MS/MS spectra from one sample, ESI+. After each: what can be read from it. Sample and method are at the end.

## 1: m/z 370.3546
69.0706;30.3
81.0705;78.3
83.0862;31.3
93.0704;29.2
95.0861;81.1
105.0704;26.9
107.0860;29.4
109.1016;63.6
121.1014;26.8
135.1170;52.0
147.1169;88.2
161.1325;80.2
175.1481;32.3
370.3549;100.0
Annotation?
Composition C27H45+; not identified further. Class: Steroids and steroid derivatives. What was isolated is the M+1 isotope of that ion. Elutes at 11.3 min.

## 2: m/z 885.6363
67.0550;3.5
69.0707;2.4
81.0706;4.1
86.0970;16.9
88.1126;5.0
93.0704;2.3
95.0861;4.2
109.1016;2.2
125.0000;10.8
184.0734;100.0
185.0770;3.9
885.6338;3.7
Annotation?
Small ions: 88.1126 C5H14N+, 86.0970 C5H12N+. Elutes at 11.5 min.

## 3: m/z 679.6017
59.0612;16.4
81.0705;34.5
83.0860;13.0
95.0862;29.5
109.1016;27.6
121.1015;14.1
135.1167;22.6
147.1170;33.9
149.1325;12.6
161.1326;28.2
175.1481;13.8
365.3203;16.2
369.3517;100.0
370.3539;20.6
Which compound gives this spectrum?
Formula candidates: C46H79O3+ (90% of fragment height). If right, neutral C46H78O3, [M+H]+. If C46H79O3+: assigned ions: 369.3517 C27H45+, 365.3203 C27H41+, 175.1481 C13H19+, 161.1326 C12H17+, 149.1325 C11H17+, 147.1170 C11H15+, 135.1167 C10H15+, 121.1015 C9H13+, 109.1016 C8H13+, 95.0862 C7H11+, 83.0860 C6H11+, 81.0705 C6H9+. Elutes at 11.5 min.

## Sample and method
Source: Homo sapiens
Sample: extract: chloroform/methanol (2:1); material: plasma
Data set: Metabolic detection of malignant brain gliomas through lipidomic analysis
Tags: Malignant brain gliomas, Lipidomics
